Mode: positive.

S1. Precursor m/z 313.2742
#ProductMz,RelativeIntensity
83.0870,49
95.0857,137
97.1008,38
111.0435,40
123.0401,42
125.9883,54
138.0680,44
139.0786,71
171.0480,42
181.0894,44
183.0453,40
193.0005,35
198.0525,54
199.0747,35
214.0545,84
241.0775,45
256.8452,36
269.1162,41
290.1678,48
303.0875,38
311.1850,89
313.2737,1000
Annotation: Ion formula probably C19H37O3+. Retention 8.6 min.

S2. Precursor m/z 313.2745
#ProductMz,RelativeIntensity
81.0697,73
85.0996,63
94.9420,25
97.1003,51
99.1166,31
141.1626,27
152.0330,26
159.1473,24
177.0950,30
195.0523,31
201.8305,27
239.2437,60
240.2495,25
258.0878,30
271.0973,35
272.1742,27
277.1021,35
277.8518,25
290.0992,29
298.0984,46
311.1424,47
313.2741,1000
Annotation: Ion formula probably C19H37O3+. Retention 8.6 min.

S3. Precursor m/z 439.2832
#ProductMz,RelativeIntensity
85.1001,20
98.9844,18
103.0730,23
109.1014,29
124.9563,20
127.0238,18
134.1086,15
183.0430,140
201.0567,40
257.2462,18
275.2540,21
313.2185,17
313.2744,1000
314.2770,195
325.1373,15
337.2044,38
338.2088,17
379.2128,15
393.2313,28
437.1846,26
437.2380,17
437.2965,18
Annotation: Ion formula probably C21H44O7P+. Another ion of the same compound would help confirm this. Retention 8.6 min.
Assigned peaks: 313.2744 C19H37O3+ loss of C2H7O4P

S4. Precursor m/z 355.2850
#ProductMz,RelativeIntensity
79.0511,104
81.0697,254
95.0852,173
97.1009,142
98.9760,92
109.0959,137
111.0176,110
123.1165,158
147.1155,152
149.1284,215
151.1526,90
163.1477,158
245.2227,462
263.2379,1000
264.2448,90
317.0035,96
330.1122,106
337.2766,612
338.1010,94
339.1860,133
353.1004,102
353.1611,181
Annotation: Composition C21H39O4+; not identified further. Retention 8.7 min.

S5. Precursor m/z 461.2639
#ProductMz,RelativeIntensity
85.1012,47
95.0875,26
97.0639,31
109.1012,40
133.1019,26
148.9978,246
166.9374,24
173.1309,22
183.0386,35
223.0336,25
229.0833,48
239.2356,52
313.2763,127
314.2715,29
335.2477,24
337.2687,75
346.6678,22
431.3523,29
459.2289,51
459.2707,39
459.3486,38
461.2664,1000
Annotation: By mass alone: 109.1012 C8H13+, 85.1012 C6H13+. Formula: undetermined. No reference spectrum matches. Retention 8.6 min.

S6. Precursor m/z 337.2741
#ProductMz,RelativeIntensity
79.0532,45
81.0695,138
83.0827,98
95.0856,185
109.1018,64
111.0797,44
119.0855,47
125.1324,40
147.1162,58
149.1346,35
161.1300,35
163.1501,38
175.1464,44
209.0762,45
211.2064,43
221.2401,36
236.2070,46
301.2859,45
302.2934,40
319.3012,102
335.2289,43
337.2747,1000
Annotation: Composition C21H37O3+; not identified further. Retention 8.6 min.

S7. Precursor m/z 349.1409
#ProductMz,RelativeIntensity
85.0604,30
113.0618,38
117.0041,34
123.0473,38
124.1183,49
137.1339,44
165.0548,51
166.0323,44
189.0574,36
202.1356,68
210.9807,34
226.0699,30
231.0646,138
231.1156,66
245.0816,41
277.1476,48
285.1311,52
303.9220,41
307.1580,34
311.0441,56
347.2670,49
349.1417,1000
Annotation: Composition C20H22NaO4+; not identified further. Another ion of the same compound would help confirm this. Retention 8.7 min.

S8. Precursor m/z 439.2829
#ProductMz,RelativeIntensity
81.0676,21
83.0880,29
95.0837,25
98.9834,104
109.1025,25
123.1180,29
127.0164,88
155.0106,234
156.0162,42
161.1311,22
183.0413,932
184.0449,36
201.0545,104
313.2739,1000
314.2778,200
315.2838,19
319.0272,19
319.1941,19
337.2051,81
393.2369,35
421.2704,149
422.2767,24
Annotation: Tentatively CCCCCCCCCCCCCCCC(=O)OCC(O)COP(=O)(O)OCC or a related isomer (C21H43O7P, [M+H]+). Class: Glycerophospholipids. Retention 8.7 min.
Candidates for C21H43O7P [M+H]+, with the chance of each: CCCCCCCCCCCCCCCC(=O)OCC(O)COP(=O)(O)OCC, p=66%; CCCCCCCCCCCCCCCC(=O)OCC(O)COP(=O)(OC)OC, p=7%; other, p=27%
Assigned peaks: 98.9834 H4O4P+; 155.0106 C3H8O5P+; 183.0413 C5H12O5P+; 313.2739 C19H37O3+ loss of C2H7O4P; 421.2704 C21H42O6P+ loss of H2O

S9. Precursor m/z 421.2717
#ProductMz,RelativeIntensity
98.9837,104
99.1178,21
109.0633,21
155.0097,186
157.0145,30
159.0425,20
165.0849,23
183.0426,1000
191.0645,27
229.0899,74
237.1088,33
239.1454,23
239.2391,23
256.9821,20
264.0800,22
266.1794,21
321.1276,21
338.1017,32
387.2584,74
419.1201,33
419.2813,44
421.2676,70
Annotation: Ion formula probably C21H42O6P+. This scan alone may not settle the call. Retention 8.7 min.

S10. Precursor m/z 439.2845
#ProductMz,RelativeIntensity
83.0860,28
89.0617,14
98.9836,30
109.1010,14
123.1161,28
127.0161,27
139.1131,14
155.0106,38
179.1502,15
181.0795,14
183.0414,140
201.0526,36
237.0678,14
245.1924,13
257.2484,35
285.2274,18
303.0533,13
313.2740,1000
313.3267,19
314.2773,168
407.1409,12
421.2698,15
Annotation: Tentatively CCCCCCCCCCCCCCCC(=O)OCC(O)COP(=O)(O)OCC or a related isomer (C21H43O7P, [M+H]+). Class: Glycerophospholipids. Retention 8.6 min.
Candidates for C21H43O7P [M+H]+, with the chance of each: CCCCCCCCCCCCCCCC(=O)OCC(O)COP(=O)(O)OCC, p=65%; CCCCCCCCCCCCCCCC(=O)OCC(O)COP(=O)(OC)OC, p=7%; other, p=28%
Assigned peaks: 183.0414 C5H12O5P+; 313.2740 C19H37O3+ loss of C2H7O4P

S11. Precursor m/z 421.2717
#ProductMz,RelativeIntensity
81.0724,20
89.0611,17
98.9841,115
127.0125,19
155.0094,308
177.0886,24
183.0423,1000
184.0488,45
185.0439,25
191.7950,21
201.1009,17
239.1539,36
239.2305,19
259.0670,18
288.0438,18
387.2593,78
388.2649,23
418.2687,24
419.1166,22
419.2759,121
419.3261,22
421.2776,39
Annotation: Ion formula probably C21H42O6P+. This scan alone may not settle the call. Retention 8.7 min.
Candidates for C21H41O6P [M+H]+, with the chance of each: CCCCCCCCCCCCCCCC(=O)OC=CCOP(=O)(O)OCC, p=15%; CCCCCCCC=CCCCCCCCCC1OCC(COP(=O)(O)O)O1, p=9%; CPA(18:0/0:0), CCCCCCCCCCCCCCCCCC(=O)OCC1COP(=O)(O)O1, p=8%; CCCCCCCCC=CCCCCCCCC1OCC(COP(=O)(O)O)O1, p=5%; other, p=63%
Assigned peaks: 98.9841 H4O4P+; 155.0094 C3H8O5P+; 183.0423 C5H12O5P+

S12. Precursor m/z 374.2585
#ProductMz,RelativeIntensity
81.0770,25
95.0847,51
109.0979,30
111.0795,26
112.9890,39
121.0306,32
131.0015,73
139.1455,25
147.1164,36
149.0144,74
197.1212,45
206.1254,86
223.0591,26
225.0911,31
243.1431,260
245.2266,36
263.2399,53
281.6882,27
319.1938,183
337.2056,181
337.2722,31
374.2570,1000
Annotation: By mass alone: 147.1164 C11H15+. Formula: undetermined. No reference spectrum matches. Retention 8.7 min.

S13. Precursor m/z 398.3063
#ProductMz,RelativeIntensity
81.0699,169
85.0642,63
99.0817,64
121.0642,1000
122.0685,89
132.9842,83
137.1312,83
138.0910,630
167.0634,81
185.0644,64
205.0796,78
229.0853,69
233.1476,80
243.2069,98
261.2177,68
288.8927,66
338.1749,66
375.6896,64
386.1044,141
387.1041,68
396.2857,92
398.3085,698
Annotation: By mass alone: 138.0910 C8H12NO+, 121.0642 C8H9O+, 81.0699 C6H9+. Formula candidates: C26H40NO2+, score 0.30. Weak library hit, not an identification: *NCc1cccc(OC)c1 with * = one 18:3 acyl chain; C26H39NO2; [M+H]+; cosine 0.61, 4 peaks. Retention 8.7 min.

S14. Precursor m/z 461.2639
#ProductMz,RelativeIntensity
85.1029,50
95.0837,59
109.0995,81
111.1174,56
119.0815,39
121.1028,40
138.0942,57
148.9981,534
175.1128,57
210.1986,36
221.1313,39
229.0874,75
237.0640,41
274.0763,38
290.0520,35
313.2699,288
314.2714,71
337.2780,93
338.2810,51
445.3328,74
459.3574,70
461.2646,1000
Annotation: Ion formula probably C21H43NaO7P+. Retention 8.5 min.

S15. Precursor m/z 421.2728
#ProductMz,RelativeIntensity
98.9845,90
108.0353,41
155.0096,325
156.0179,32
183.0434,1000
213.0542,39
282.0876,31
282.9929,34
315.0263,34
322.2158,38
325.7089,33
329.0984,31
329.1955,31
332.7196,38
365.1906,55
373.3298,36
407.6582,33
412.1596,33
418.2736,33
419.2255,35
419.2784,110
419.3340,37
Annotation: Ion formula probably C21H42O6P+. This scan alone may not settle the call. Retention 8.6 min.

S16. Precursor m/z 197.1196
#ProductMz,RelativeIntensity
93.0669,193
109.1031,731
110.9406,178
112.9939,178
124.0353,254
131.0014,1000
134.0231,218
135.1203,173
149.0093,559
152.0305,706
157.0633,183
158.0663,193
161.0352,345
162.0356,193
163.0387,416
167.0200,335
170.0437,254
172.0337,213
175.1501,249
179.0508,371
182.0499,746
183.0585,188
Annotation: Formula: undetermined. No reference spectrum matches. Retention 8.7 min.

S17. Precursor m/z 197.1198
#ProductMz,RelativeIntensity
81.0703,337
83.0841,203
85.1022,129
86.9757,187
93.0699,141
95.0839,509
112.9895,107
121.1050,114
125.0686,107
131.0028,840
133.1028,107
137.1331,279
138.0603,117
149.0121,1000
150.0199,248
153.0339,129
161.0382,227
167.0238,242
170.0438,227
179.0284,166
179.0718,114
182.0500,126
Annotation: Losses from the precursor: CH2O2 + H2O to 133.1028. Formula: undetermined. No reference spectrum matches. Retention 8.6 min.

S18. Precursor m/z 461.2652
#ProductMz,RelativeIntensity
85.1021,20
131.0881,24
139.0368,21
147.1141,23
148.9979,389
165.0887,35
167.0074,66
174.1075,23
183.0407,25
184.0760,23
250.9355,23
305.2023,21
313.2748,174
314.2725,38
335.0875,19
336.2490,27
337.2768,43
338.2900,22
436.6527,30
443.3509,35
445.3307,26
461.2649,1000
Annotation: Ion formula probably C21H43NaO7P+. This scan alone may not settle the call. Retention 8.6 min.
Candidates for C21H43O7P [M+Na]+, with the chance of each: CCCCCCCCCCCCCCCC(=O)OCC(O)COP(=O)(O)OCC, p=15%; CCCCCCCCCCCCCCCC(=O)OCC(O)COP(=O)(OC)OC, p=3%; other, p=82%
Assigned peaks: 139.0368 C5H8NaO3+; 148.9979 C2H7NaO4P+; 165.0887 C8H14NaO2+; 167.0074 C2H9NaO5P+; 461.2649 C21H43NaO7P+ (precursor)

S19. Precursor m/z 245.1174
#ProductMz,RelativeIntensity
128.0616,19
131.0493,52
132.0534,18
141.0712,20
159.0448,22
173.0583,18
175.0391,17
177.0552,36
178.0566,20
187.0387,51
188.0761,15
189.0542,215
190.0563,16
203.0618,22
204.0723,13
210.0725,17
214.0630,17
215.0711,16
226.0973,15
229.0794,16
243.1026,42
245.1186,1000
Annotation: Losses from the precursor: C4H8 to 189.0542, C5H8 to 177.0552. Formula candidates: C15H17O3+, score 0.68. Under C15H17O3+: peaks explained: 189.0542 C11H9O3+, 187.0387 C11H7O3+, 177.0552 C10H9O3+, 175.0391 C10H7O3+, 159.0448 C10H7O2+, 131.0493 C9H7O+. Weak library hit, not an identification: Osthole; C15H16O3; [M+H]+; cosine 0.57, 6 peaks. Retention 8.6 min.

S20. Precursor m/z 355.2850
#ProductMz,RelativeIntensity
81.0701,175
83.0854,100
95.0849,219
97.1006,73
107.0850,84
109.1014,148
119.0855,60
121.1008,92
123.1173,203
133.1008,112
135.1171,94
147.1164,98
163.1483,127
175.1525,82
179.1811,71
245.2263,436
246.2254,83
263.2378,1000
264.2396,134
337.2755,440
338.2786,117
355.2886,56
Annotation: Composition C21H39O4+; not identified further. Retention 8.6 min.

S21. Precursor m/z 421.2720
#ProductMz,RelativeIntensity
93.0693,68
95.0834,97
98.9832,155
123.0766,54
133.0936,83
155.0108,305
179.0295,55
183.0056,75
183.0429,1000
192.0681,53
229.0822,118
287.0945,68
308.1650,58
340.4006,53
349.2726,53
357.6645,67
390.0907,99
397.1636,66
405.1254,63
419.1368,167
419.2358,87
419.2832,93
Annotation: Ion formula probably C21H42O6P+. This scan alone may not settle the call. Retention 8.7 min.

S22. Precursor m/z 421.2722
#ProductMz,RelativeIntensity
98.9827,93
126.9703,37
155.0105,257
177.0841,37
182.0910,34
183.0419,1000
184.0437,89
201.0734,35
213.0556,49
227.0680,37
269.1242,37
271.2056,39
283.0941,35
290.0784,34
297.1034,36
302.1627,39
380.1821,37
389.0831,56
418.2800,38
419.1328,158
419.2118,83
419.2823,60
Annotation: Ion formula probably C21H42O6P+. This scan alone may not settle the call. Retention 8.6 min.
Candidates for C21H41O6P [M+H]+, with the chance of each: CCCCCCCCCCCCCCCC(=O)OC=CCOP(=O)(O)OCC, p=15%; CCCCCCCC=CCCCCCCCCC1OCC(COP(=O)(O)O)O1, p=9%; CPA(18:0/0:0), CCCCCCCCCCCCCCCCCC(=O)OCC1COP(=O)(O)O1, p=8%; CCCCCCCCC=CCCCCCCCC1OCC(COP(=O)(O)O)O1, p=5%; other, p=63%
Assigned peaks: 155.0105 C3H8O5P+; 183.0419 C5H12O5P+

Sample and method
Organism: Citrus sinensis
Instrument: maXis 4G
Preparation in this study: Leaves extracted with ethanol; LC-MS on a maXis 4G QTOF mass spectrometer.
Method: maXis 4G LC-MS
Material: leaf
Extract: ethanol
Title: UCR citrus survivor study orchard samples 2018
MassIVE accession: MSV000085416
